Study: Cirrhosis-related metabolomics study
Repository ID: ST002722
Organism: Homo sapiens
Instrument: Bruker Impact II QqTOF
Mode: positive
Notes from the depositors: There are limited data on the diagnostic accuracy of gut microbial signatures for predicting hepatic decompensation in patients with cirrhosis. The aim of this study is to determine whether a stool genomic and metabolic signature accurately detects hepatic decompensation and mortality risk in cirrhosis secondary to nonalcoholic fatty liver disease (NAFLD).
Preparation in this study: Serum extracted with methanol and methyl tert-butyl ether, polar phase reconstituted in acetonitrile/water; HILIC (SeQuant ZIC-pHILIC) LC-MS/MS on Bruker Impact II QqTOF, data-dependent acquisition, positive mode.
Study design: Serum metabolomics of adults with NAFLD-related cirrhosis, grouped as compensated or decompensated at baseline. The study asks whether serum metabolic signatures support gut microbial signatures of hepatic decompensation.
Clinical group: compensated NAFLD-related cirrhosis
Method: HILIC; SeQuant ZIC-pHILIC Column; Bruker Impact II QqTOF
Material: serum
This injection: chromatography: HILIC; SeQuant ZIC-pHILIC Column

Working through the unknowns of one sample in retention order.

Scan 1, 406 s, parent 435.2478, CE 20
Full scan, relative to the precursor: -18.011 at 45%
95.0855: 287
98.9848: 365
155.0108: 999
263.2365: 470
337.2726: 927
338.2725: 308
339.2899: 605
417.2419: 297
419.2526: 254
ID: Tentatively the lipid LPA 18:2 (C21H39O7P, [M+H]+).
Peak formulas, by exact mass: 95.0855 C7H11+; 98.9848 H4O4P+; 155.0108 C3H8O5P+; 263.2365 C18H31O+; 337.2726 C21H37O3+ (loss of H3PO4); 339.2899 C21H39O3+ (loss of HO4P); 417.2419 C21H38O6P+ (loss of H2O)

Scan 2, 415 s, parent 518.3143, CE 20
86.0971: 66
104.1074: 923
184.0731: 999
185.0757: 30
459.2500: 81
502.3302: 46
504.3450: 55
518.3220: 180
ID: Low-mass fragments fit 104.1074 C5H14NO+, 86.0971 C5H12N+. Often a marker: 104.1074 (choline); isomers are possible.

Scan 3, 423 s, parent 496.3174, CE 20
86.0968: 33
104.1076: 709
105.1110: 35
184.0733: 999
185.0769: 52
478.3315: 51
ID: Low-mass fragments fit 104.1076 C5H14NO+. Often a marker: 104.1076 (choline); isomers are possible. Ranked ion formulas (unconfirmed): C29H42N3O4+ (score 0.11, explains 73%).

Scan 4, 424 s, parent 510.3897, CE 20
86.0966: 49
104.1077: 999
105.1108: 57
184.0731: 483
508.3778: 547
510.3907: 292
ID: Likely formula C26H56NO6P ([M+H]+, ion C26H57NO6P+). Class: Glycerophospholipids. The spectrum may be mixed.
Peak formulas, by exact mass: 86.0966 C5H12N+; 104.1077 C5H14NO+; 184.0731 C5H15NO4P+; 510.3907 C26H57NO6P+ precursor

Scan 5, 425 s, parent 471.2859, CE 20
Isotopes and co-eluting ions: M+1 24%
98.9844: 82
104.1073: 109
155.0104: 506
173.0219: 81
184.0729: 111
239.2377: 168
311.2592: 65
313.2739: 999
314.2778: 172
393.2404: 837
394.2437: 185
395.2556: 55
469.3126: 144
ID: Losses from the precursor: C6H6 to 393.2404. Low-mass fragments fit 104.1073 C5H14NO+.

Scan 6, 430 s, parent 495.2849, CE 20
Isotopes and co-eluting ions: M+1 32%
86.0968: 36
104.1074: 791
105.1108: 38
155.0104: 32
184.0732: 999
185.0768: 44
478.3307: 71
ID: Low-mass fragments fit 104.1074 C5H14NO+. Often a marker: 104.1074 (choline); isomers are possible. Ranked ion formulas (unconfirmed): C29H39N2O5+ (score 0.13, explains 80%).

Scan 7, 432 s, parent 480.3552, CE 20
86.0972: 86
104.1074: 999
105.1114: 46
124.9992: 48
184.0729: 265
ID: Low-mass fragments fit 104.1074 C5H14NO+, 86.0972 C5H12N+. Often a marker: 104.1074 (choline); isomers are possible.

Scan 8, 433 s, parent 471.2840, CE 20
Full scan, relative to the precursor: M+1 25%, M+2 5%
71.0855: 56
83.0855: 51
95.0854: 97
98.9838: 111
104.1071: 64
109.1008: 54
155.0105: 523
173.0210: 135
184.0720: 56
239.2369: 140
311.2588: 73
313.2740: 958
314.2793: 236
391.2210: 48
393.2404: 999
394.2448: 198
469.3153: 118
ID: Losses from the precursor: C6H6 to 393.2404. Low-mass fragments fit 104.1071 C5H14NO+, 83.0855 C6H11+, 71.0855 C5H11+. Ranked ion formulas (unconfirmed): C25H44O6P+ (score 0.22, explains 92%).

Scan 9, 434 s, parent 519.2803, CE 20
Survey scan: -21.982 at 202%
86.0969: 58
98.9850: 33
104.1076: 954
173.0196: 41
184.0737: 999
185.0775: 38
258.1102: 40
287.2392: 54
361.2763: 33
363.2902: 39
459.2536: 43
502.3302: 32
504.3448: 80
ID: Low-mass fragments fit 104.1076 C5H14NO+, 86.0969 C5H12N+. Often a marker: 104.1076 (choline); isomers are possible.

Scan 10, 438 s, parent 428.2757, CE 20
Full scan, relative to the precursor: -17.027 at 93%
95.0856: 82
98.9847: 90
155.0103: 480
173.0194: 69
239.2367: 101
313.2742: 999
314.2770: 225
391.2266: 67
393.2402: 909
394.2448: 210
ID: Ion formula C19H43NO7P+; adduct and structure open. Class: Glycerophospholipids.
Peak formulas, by exact mass: 95.0856 C7H11+; 98.9847 H4O4P+; 155.0103 C3H8O5P+; 173.0194 C3H10O6P+; 239.2367 C16H31O+; 393.2402 C19H38O6P+ (loss of H2O + NH3)

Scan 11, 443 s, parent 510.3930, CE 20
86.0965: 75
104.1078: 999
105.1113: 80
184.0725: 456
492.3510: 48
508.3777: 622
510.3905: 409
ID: Likely formula C26H56NO6P ([M+H]+, ion C26H57NO6P+). Class: Glycerophospholipids. The spectrum may be mixed.
Peak formulas, by exact mass: 86.0965 C5H12N+; 104.1078 C5H14NO+; 184.0725 C5H15NO4P+; 510.3905 C26H57NO6P+ precursor

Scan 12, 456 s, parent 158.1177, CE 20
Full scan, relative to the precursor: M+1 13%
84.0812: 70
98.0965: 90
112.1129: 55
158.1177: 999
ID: Likely formula C8H15NO2 ([M+H]+, ion C8H16NO2+).
Peak formulas, by exact mass: 84.0812 C5H10N+ (loss of C3H6O2); 98.0965 C6H12N+ (loss of C2H4O2); 112.1129 C7H14N+ (loss of CH2O2); 158.1177 C8H16NO2+ precursor

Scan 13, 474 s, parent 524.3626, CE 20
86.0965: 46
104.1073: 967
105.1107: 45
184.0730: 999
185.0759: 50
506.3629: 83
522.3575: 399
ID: Tentative composition C26H53NO7P+. The selected precursor is its M+2 isotope peak.

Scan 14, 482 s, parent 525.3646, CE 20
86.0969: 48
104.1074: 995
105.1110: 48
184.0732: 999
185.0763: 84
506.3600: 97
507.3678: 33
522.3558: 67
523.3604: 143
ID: Tentative composition C25H54N2O7P+. Class: Glycerophospholipids.
Peak formulas, by exact mass: 86.0969 C5H12N+; 104.1074 C5H14NO+; 184.0732 C5H15NO4P+

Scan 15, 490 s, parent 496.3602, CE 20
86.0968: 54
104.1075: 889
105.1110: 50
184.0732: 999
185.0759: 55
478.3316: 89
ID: Low-mass fragments fit 104.1075 C5H14NO+, 86.0968 C5H12N+. Often a marker: 104.1075 (choline); isomers are possible. Ranked ion formulas (unconfirmed): C26H51NNaO6+ (score 0.19, explains 85%).

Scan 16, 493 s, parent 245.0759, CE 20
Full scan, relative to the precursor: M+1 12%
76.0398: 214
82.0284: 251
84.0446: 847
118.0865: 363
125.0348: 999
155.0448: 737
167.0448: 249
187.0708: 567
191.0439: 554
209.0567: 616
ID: [M+H]+ of C9H12N2O6, probably Pseudouridine, O=c1[nH]cc(C2OC(CO)C(O)C2O)c(=O)[nH]1.
Peak formulas, by exact mass: 76.0398 C2H6NO2+; 82.0284 C4H4NO+; 84.0446 C4H6NO+; 125.0348 C5H5N2O2+; 155.0448 C6H7N2O3+ (loss of C3H6O3); 167.0448 C7H7N2O3+ (loss of C2H6O3); 187.0708 C7H11N2O4+ (loss of C2H2O2); 191.0439 C9H7N2O3+ (loss of 3 H2O); 209.0567 C9H9N2O4+ (loss of 2 H2O)
Chance of each structure for C9H12N2O6 [M+H]+: Pseudouridine, O=c1[nH]cc(C2OC(CO)C(O)C2O)c(=O)[nH]1 86%; 5-(3,4,5-trihydroxyoxan-2-yl)-1H-pyrimidine-2,4-dione, O=c1[nH]cc(C2OCC(O)C(O)C2O)c(=O)[nH]1 4%; not listed 10%

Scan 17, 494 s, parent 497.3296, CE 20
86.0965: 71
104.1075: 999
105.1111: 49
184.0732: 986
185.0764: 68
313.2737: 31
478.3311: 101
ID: Tentative composition C23H50N2O7P+. Another ion of the same compound would help confirm this.
Peak formulas, by exact mass: 86.0965 C5H12N+; 104.1075 C5H14NO+; 184.0732 C5H15NO4P+

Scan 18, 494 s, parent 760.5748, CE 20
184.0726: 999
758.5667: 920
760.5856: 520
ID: Likely the lipid PC 34:2 (C42H80NO8P, [M+H]+). The selected precursor is its M+2 isotope peak.

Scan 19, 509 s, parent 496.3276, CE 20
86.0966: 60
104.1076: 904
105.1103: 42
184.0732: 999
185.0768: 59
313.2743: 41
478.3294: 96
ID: Low-mass fragments fit 104.1076 C5H14NO+, 86.0966 C5H12N+. Often a marker: 104.1076 (choline); isomers are possible.

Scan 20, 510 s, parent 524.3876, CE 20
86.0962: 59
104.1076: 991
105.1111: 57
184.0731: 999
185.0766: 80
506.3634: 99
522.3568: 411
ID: Low-mass fragments fit 104.1076 C5H14NO+, 86.0962 C5H12N+. Often a marker: 104.1076 (choline); isomers are possible.

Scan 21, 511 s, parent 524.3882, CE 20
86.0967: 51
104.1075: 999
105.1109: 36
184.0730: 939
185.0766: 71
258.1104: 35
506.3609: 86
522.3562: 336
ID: Low-mass fragments fit 104.1075 C5H14NO+, 86.0967 C5H12N+. Often a marker: 104.1075 (choline); isomers are possible.

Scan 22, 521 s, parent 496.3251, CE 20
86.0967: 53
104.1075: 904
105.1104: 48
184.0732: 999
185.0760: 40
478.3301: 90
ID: Low-mass fragments fit 104.1075 C5H14NO+, 86.0967 C5H12N+. Often a marker: 104.1075 (choline); isomers are possible.
